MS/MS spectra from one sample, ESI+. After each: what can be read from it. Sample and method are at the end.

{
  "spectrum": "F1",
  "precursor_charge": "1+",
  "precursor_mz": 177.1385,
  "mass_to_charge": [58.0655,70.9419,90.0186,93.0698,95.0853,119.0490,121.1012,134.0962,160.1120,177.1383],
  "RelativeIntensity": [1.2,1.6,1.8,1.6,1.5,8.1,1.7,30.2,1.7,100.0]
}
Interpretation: Ion C11H17N2+, likely [M+H]+ of C11H16N2; structure open. (p = 0.88). It comes off at 6.7 min.
Annotated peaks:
  177.1383 C11H17N2+ (precursor)
  160.1120 C11H14N+ (loss of NH3)
  134.0962 C9H12N+ (loss of C2H5N)
  121.1012 C9H13+ (loss of C2H4N2)
  95.0853 C7H11+ (loss of C4H6N2)
  93.0698 C7H9+ (loss of C4H8N2)
  58.0655 C3H8N+
Ranked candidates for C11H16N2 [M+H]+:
  1-(3-Methylphenyl)piperazine, Cc1cccc(N2CCNCC2)c1: 20%
  1-(4-methylphenyl)piperazine, Cc1ccc(N2CCNCC2)cc1: 5%
  Ortho-Methylphenylpiperazine, Cc1ccccc1N1CCNCC1: 3%
  1-methyl-3-phenylpiperazine, CN1CCNC(c2ccccc2)C1: 3%
  other: 69%

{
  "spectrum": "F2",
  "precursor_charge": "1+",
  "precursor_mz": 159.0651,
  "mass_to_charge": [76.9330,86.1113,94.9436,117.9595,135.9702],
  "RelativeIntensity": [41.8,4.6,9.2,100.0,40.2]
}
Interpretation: Likely inorganic or metal-containing ion. (p = 0.80). It comes off at 6.4 min.

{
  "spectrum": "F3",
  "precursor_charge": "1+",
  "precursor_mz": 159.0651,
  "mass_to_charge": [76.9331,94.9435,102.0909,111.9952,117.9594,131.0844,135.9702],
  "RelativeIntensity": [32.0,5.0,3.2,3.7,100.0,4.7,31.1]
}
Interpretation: Likely inorganic or metal-containing ion. (p = 0.80). It comes off at 6.6 min.

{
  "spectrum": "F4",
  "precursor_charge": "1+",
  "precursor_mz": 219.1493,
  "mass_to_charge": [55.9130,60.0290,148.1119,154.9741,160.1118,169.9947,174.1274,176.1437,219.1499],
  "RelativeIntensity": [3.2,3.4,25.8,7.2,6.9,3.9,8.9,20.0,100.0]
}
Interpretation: Ion C13H19N2O+, likely [M+H]+ of C13H18N2O; structure open. (p = 0.81). It comes off at 6.5 min.
Annotated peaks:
  219.1499 C13H19N2O+ (precursor)
  176.1437 C12H18N+ (loss of HNCO)
  174.1274 C12H16N+ (loss of CH3NO)
  160.1118 C11H14N+ (loss of C2H5NO)
  148.1119 C10H14N+ (loss of C3H5NO)

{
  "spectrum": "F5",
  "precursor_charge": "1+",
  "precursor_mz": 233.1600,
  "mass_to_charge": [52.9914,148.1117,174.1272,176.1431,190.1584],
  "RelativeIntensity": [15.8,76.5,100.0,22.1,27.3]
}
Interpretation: Not annotated. It comes off at 6.6 min.

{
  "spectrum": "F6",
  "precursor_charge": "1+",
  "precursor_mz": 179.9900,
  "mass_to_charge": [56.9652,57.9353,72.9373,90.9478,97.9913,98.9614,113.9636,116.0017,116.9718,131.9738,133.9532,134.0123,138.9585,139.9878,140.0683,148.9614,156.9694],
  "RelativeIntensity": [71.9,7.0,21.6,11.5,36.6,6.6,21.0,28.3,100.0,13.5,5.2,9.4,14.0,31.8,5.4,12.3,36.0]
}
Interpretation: Likely inorganic or metal-containing ion. (p = 0.80). It comes off at 6.7 min.

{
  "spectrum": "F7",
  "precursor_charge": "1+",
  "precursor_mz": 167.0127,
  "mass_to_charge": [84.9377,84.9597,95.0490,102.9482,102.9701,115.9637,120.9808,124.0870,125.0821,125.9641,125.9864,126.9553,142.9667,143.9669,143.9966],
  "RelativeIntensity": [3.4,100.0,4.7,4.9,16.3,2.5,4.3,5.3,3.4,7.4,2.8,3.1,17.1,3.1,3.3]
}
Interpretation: Likely inorganic or metal-containing ion. (p = 0.80). It comes off at 6.7 min.

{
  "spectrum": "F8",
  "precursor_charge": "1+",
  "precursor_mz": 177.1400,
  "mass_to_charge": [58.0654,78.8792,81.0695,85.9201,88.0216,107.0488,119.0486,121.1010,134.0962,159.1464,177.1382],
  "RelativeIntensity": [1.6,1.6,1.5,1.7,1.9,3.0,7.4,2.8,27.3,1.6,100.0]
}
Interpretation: By mass alone: 134.0962 C9H12N+, 121.1010 C9H13+, 81.0695 C6H9+, 58.0654 C3H8N+. It comes off at 6.5 min.

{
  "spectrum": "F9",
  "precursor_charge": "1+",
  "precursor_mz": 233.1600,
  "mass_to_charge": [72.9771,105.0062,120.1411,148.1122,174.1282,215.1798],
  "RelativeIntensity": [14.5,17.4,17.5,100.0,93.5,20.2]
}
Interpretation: No annotation. It comes off at 6.4 min.

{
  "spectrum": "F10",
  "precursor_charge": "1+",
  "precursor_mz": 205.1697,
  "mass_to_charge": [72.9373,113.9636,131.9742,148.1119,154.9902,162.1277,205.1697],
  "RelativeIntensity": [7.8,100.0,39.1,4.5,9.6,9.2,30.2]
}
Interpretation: Tentative composition C13H21N2+. The call may need more than this one scan. Some main peaks are unassigned, so the spectrum may be mixed. It comes off at 6.5 min.

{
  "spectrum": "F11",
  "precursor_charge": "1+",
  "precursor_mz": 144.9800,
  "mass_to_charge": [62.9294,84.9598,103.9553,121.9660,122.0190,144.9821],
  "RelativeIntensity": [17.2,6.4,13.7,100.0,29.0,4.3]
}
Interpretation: Likely inorganic or metal-containing ion. (p = 0.80). It comes off at 6.4 min.

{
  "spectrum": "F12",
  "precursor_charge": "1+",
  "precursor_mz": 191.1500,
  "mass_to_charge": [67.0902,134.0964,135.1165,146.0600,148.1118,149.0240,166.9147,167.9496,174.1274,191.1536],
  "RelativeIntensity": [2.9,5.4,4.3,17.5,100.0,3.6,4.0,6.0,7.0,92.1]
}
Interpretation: No annotation. It comes off at 6.7 min.

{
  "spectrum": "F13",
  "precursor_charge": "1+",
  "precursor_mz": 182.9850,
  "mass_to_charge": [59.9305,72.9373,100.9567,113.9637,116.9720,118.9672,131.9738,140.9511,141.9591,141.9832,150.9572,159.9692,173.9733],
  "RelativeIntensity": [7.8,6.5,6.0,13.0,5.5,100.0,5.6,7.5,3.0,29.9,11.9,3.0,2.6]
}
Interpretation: Likely inorganic or metal-containing ion. (p = 0.80). It comes off at 6.6 min.

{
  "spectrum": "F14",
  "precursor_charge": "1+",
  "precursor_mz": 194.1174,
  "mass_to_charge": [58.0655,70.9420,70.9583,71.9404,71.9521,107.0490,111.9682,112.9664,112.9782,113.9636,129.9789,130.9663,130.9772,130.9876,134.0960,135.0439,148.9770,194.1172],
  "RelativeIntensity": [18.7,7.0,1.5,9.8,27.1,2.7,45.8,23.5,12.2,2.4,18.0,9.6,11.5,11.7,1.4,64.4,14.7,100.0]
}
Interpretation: Ion C11H16NO2+, likely [M]+ of C11H16NO2; structure open. It comes off at 6.7 min.

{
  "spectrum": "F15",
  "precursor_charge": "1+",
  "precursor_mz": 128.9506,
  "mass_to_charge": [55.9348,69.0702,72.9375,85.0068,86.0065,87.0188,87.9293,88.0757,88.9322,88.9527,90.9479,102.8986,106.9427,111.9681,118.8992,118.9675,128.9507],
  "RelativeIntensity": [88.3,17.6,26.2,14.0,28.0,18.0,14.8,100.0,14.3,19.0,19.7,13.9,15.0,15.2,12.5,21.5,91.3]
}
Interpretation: Reads as iron adduct ion (FeC2H3NO2+). This scan alone may not settle the call. (p = 0.95). It comes off at 6.6 min.

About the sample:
Source: Rattus norvegicus
Acquired on: Q Exactive
Study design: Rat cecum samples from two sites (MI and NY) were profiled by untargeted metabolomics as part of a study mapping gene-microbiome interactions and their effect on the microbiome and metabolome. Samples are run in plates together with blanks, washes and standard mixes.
Extract: 50% MeOH
Method: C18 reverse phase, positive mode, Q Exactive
Material: cecum
Setting: site NY
Project: CMI - SEED - Cecum Metabolomics
